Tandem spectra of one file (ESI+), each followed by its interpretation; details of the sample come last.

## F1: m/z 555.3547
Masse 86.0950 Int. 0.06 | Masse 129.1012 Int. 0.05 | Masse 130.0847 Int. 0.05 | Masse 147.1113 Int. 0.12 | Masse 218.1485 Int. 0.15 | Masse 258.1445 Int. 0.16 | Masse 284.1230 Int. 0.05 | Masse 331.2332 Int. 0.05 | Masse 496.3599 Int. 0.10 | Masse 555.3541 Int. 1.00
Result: Fragments with one fitting formula: 147.1113 C6H15N2O2+, 86.0950 C5H12N+. RT = 216 s

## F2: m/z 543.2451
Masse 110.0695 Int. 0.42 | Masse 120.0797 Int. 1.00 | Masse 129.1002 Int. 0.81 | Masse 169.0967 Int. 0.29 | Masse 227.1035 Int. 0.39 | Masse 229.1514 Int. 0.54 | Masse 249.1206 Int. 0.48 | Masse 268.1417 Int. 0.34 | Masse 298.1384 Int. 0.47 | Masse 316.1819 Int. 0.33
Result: C27H35N4O8+; most likely C27H34N4O8 as [M+H]+. No structure assigned. A better scan would help confirm this. Confidence 0.73. RT = 218 s.
Peak assignments: 298.1384: C13H20N3O5+ | 268.1417: C16H18N3O+ | 249.1206: C13H17N2O3+ | 169.0967: C8H13N2O2+ | 129.1002: C6H13N2O+ | 120.0797: C8H10N+ | 110.0695: C5H8N3+

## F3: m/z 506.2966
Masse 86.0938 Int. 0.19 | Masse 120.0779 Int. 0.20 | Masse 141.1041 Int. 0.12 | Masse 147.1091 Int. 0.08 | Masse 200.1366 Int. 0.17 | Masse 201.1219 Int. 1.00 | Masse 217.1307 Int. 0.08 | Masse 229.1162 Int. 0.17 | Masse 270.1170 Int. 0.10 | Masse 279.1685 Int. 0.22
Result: Ion formula probably C25H40N5O6+. Confidence 0.83. RT = 252 s.
Peak assignments: 279.1685: C15H23N2O3+ | 270.1170: C10H16N5O4+ | 229.1162: C10H17N2O4+ | 201.1219: C9H17N2O3+ | 200.1366: C9H18N3O2+

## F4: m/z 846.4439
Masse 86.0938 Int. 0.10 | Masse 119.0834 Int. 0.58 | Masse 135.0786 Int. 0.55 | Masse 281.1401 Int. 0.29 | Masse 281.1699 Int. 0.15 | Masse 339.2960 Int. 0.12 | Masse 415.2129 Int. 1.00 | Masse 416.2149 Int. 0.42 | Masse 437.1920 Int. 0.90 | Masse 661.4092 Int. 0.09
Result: Ion formula probably C48H64NO12+. Another ion of the same compound would help confirm this. Confidence 0.64. RT = 359 s.
Peak assignments: 437.1920: C26H29O6+ | 415.2129: C17H35O11+ | 281.1401: C18H19NO2+• | 135.0786: C9H11O+

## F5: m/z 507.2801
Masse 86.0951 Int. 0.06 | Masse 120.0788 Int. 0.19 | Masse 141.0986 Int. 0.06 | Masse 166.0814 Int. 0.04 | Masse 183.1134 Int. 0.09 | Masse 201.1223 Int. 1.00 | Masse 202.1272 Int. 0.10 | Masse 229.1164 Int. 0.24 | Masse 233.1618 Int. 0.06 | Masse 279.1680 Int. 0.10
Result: Tentatively CC(C)CC(NC(=O)C(NC(=O)C(N)CCC(=O)O)C(C)C)C(=O)NC(Cc1ccccc1)C(=O)O or a related isomer (C25H38N4O7, [M+H]+). Class: Polypeptides. Confidence 0.52. RT = 253 s.
Peak assignments: 279.1680: C15H23N2O3+ | 233.1618: C14H21N2O+ | 229.1164: C10H17N2O4+ | 201.1223: C9H17N2O3+ | 166.0814: C4H12N3O4+ | 86.0951: C5H12N+

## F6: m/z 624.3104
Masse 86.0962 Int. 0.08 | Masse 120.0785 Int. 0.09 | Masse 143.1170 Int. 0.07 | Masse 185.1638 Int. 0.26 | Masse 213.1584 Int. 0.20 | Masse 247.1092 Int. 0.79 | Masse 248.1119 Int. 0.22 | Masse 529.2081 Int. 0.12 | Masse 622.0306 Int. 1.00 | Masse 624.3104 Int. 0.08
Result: Fragments with one fitting formula: 143.1170 C7H15N2O+, 86.0962 C5H12N+. RT = 277 s

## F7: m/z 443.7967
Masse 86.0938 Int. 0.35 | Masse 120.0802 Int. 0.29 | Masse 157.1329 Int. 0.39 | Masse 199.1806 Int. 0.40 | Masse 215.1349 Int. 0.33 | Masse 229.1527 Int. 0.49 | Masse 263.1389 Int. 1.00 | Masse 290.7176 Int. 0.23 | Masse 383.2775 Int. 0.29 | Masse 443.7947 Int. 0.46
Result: Fragments with one fitting formula: 157.1329 C8H17N2O+, 120.0802 C8H10N+. RT = 217 s

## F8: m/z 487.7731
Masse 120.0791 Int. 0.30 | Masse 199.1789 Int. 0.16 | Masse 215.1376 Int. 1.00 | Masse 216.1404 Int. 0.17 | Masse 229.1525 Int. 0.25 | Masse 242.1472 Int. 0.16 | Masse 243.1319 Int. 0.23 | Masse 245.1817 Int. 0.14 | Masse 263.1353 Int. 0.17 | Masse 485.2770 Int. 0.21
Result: Fragments with one fitting formula: 120.0791 C8H10N+. RT = 228 s

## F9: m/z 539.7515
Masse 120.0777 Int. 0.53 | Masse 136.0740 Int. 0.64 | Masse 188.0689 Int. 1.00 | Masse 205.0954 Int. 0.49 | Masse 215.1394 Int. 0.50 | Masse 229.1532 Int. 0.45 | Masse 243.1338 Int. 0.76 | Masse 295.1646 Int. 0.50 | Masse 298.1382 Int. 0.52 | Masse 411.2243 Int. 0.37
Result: No confident match or formula. RT = 219 s

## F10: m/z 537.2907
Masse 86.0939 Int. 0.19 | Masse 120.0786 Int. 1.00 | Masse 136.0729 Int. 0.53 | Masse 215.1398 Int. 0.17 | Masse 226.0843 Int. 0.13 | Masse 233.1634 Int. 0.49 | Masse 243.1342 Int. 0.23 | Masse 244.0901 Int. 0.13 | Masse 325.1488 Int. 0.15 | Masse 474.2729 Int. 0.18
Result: C26H41N4O8+; most likely C26H40N4O8 as [M+H]+. No structure assigned. Class: Polypeptides. A better scan would help confirm this. Confidence 0.88. RT = 224 s.
Peak assignments: 325.1488: C14H21N4O5+ | 244.0901: C9H14N3O5+ | 243.1342: C14H17N3O+• | 233.1634: C14H21N2O+ | 226.0843: C14H12NO2+ | 215.1398: C13H17N3+•

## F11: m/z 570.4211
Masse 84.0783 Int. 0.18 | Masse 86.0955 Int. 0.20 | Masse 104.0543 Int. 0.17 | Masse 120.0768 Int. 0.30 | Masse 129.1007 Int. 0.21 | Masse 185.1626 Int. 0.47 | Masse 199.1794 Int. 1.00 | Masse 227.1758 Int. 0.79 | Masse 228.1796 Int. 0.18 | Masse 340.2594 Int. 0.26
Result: Ion formula probably C29H56N5O6+. Confidence 0.59. RT = 267 s.
Peak assignments: 199.1794: C11H23N2O+ | 185.1626: C10H21N2O+ | 129.1007: C6H13N2O+ | 86.0955: C5H12N+
Chance of each structure for C29H55N5O6 [M+H]+: CC(C)CC(N)C(=O)NC(C(=O)NC(CC(C)C)C(=O)NC(CC(C)C)C(=O)NC(CC(C)C)C(=O)O)C(C)C: 7% | CCC(C)C(NC(=O)C(N)CC(C)C)C(=O)NC(C(=O)NC(C(=O)NC(C(=O)O)C(C)C)C(C)CC)C(C)CC (in silico): 3% | not listed: 90%

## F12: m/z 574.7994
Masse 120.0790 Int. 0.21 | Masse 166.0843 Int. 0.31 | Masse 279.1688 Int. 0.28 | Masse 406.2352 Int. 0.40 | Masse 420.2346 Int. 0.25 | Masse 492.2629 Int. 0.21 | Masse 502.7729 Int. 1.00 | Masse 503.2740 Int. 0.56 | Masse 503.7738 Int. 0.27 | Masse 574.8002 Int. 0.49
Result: Fragments with one fitting formula: 120.0790 C8H10N+. RT = 226 s

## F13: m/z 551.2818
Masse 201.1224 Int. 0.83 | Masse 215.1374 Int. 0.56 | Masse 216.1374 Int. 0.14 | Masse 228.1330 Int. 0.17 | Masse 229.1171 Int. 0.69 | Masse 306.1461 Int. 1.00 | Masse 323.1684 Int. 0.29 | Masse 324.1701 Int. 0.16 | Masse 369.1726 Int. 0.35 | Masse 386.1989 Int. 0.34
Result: C25H39N6O8+; most likely C25H38N6O8 as [M+H]+. No structure assigned. Confidence 0.93. RT = 220 s.
Peak assignments: 386.1989: C16H28N5O6+ | 369.1726: C16H25N4O6+ | 324.1701: C21H24O3+• | 228.1330: C10H18N3O3+ | 216.1374: C14H18NO+ | 215.1374: C10H19N2O3+ | 201.1224: C9H17N2O3+

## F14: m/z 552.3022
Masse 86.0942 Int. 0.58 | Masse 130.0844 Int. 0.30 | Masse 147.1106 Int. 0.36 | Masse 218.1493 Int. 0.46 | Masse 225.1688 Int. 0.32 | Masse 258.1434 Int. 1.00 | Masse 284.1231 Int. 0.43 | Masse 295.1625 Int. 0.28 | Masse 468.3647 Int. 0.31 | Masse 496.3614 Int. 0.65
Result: Ion formula probably C26H42N5O8+. Confidence 0.56. RT = 216 s.
Peak assignments: 295.1625: C15H23N2O4+ | 258.1434: C11H20N3O4+ | 225.1688: C11H21N4O+ | 130.0844: C6H12NO2+

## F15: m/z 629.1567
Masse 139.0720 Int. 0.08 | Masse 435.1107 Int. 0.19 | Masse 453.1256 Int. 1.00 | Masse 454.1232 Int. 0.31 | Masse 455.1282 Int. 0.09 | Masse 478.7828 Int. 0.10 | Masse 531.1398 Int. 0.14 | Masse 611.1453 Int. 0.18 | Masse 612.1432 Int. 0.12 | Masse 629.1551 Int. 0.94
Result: Neutral losses: H2O to 611.1453. RT = 350 s

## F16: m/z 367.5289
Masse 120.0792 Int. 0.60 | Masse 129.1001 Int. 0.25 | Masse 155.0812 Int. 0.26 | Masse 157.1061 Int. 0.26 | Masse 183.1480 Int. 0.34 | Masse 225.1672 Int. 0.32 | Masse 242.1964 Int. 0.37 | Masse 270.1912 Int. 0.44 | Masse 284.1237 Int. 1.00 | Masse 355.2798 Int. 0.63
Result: Fragments with one fitting formula: 120.0792 C8H10N+. RT = 215 s

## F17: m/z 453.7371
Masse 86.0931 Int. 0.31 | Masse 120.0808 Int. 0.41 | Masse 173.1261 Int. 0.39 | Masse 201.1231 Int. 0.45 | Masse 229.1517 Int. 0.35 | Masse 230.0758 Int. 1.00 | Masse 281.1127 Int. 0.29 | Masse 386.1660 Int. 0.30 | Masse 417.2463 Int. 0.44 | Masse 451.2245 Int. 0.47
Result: Fragments with one fitting formula: 120.0808 C8H10N+. RT = 223 s

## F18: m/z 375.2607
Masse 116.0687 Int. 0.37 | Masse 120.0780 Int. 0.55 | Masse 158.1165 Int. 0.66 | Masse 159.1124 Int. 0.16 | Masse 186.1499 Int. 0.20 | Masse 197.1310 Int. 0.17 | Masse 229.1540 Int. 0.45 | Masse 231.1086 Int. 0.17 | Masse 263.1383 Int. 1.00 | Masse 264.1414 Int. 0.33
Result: Fragments with one fitting formula: 158.1165 C8H16NO2+. RT = 220 s

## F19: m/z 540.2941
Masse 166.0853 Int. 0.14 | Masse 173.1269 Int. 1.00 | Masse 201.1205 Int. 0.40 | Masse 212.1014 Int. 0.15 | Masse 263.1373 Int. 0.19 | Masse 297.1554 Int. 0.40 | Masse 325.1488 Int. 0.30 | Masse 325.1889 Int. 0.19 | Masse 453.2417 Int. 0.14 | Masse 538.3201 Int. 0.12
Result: Unassigned. RT = 244 s

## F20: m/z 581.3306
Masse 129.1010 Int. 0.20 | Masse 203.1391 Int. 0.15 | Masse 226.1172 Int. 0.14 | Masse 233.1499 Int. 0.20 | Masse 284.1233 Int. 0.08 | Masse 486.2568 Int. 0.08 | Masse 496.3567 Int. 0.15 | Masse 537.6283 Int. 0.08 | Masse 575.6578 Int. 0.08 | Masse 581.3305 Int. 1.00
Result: No annotation. RT = 236 s

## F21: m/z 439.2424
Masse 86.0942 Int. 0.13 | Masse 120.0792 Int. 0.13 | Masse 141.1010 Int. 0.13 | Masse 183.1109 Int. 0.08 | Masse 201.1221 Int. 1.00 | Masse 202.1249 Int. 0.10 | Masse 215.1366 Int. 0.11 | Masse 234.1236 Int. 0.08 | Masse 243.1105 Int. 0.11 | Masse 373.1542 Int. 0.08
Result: Ion formula probably C22H35N2O7+. A better scan would help confirm this. Confidence 0.79. RT = 225 s.
Peak assignments: 215.1366: C10H19N2O3+ | 201.1221: C9H17N2O3+ | 183.1109: C9H15N2O2+ | 141.1010: C7H13N2O+ | 120.0792: C8H10N+

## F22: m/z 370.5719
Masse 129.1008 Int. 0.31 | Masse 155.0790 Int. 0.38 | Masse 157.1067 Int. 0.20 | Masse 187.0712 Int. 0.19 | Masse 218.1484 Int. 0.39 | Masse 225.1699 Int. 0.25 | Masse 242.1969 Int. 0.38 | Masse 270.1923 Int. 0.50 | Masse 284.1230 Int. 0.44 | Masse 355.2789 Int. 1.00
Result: Fragments with one fitting formula: 157.1067 C6H13N4O+. RT = 217 s

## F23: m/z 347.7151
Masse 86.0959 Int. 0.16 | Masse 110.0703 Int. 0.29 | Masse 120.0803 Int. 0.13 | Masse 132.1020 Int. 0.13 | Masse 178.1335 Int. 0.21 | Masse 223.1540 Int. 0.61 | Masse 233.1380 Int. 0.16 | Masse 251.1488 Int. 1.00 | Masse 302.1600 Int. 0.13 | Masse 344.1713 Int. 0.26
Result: Fragments with one fitting formula: 120.0803 C8H10N+, 110.0703 C5H8N3+, 86.0959 C5H12N+. RT = 223 s

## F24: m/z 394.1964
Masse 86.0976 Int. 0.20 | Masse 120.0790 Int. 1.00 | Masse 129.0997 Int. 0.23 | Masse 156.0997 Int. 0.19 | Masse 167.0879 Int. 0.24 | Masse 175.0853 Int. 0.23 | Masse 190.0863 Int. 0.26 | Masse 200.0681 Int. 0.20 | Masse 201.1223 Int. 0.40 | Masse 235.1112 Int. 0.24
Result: C19H28N3O6+; most likely C19H27N3O6 as [M+H]+. No structure assigned. Confidence 0.81. RT = 215 s.
Peak assignments: 235.1112: C17H15O+ | 201.1223: C9H17N2O3+ | 200.0681: C12H10NO2+ | 175.0853: C10H11N2O+ | 120.0790: C8H10N+
Chance of each structure for C19H27N3O6 [M+H]+: Asp-Phe-Leu, CC(C)CC(NC(=O)C(Cc1ccccc1)NC(=O)C(N)CC(=O)O)C(=O)O: 8% | Asp-Leu-Phe, CC(C)CC(NC(=O)C(N)CC(=O)O)C(=O)NC(Cc1ccccc1)C(=O)O: 8% | Asp-Phe-Ile, CCC(C)C(NC(=O)C(Cc1ccccc1)NC(=O)C(N)CC(=O)O)C(=O)O: 6% | Leu-Phe-Asp, CC(C)CC(N)C(=O)NC(Cc1ccccc1)C(=O)NC(CC(=O)O)C(=O)O: 5% | Phe-Asp-Leu, CC(C)CC(NC(=O)C(CC(=O)O)NC(=O)C(N)Cc1ccccc1)C(=O)O: 5% | not listed: 68%

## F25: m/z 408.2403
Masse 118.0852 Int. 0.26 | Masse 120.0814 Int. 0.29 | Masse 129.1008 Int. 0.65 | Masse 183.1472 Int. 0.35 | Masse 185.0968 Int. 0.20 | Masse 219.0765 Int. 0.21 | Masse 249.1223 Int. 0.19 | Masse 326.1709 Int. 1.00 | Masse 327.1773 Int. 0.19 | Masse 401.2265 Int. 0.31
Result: Fragments with one fitting formula: 118.0852 C5H12NO2+. RT = 228 s

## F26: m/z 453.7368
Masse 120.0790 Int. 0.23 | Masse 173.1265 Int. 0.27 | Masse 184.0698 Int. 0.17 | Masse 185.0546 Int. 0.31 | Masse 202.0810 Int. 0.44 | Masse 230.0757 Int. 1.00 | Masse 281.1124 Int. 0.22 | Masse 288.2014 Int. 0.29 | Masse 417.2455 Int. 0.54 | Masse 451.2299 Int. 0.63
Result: Fragments with one fitting formula: 120.0790 C8H10N+. RT = 226 s

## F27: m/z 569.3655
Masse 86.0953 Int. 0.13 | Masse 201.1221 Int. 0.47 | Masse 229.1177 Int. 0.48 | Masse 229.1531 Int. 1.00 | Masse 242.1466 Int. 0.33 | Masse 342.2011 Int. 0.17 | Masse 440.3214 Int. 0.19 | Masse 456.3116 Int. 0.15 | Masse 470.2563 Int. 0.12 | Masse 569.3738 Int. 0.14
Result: Ion formula probably C27H49N6O7+. A better scan would help confirm this. Confidence 0.80. RT = 275 s.
Peak assignments: 470.2563: C21H36N5O7+ (loss of C6H13N) | 440.3214: C22H42N5O4+ | 229.1531: C11H21N2O3+ | 201.1221: C9H17N2O3+ | 86.0953: C5H12N+

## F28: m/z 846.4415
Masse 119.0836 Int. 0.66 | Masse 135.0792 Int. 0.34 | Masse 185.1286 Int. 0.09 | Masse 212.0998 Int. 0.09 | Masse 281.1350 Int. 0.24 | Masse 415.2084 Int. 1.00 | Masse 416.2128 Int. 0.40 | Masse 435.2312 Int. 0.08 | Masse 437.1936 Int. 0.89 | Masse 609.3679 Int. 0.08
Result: Ion formula probably C48H64NO12+. Another ion of the same compound would help confirm this. Confidence 0.63. RT = 367 s.
Peak assignments: 437.1936: C26H29O6+ | 415.2084: C24H31O6+ | 281.1350: C15H21O5+ | 135.0792: C9H11O+

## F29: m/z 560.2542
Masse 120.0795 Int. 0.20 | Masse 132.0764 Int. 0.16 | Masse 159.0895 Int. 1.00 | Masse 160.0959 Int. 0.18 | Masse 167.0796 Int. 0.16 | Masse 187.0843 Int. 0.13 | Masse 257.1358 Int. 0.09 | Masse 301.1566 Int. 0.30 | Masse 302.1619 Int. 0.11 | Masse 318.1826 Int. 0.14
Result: Ion formula probably C27H38N5O6S+. A better scan would help confirm this. Confidence 0.71. RT = 271 s.
Peak assignments: 257.1358: C13H21O5+ | 187.0843: C11H11N2O+ | 167.0796: C8H11N2O2+ | 160.0959: C7H14NO3+ | 159.0895: C10H11N2+ | 132.0764: C4H10N3O2+ | 120.0795: C8H10N+

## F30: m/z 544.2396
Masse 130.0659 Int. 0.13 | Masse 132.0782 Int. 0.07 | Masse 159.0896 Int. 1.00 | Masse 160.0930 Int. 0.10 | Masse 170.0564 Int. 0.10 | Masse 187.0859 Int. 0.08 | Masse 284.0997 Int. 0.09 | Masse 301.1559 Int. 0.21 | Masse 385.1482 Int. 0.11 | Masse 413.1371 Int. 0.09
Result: C26H34N5O8+; most likely C26H33N5O8 as [M+H]+. No structure assigned. Confidence 0.74. RT = 249 s.
Peak assignments: 385.1482: C19H21N4O5+ | 301.1559: C22H21O+ | 284.0997: C15H14N3O3+ | 187.0859: C11H11N2O+ | 159.0896: C10H11N2+

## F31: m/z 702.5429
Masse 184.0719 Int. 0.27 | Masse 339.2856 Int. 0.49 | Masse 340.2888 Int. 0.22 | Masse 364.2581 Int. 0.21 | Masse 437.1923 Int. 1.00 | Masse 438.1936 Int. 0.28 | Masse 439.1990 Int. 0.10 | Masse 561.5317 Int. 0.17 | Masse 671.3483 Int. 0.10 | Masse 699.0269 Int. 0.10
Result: Ion formula probably C39H77NO7P+. RT = 364 s

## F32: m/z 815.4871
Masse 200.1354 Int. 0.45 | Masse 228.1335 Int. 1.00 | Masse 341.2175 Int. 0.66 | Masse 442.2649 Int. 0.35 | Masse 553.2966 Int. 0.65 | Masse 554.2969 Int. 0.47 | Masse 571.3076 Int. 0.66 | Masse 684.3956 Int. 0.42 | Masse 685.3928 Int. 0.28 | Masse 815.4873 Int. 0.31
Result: Ion formula probably C37H67N8O12+. Confidence 0.56. RT = 265 s.
Peak assignments: 815.4873: C37H67N8O12+ precursor | 685.3928: C33H57N4O11+ | 684.3956: C27H56N8O12+• | 554.2969: C22H44N5O11+

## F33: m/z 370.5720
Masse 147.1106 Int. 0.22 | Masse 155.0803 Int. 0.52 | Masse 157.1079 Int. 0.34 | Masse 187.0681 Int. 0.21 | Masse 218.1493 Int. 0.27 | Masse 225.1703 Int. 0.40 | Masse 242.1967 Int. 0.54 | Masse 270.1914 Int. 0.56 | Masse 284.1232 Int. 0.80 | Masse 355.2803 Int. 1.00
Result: Unknown. RT = 216 s

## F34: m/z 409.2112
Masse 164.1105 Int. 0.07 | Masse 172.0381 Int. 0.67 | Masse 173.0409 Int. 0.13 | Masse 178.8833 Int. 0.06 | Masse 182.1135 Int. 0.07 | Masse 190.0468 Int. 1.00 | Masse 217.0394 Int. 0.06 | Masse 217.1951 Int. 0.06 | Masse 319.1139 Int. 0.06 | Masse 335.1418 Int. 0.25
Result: Ion formula probably C24H29N2O4+. A better scan would help confirm this. Some main peaks are unassigned, so the spectrum may be mixed. RT = 333 s

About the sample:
Source: Homo sapiens
MS platform: maXis
Preparation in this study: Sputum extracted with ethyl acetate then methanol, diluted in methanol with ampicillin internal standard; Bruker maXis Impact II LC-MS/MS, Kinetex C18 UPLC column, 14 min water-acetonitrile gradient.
Sample: extract: ethyl acetate and methanol; material: sputum; clinical group: cystic fibrosis; method: Bruker maXis Impact II, C18 reversed-phase LC-MS/MS
Title: Longitudinal CF Sputum Samples
MassIVE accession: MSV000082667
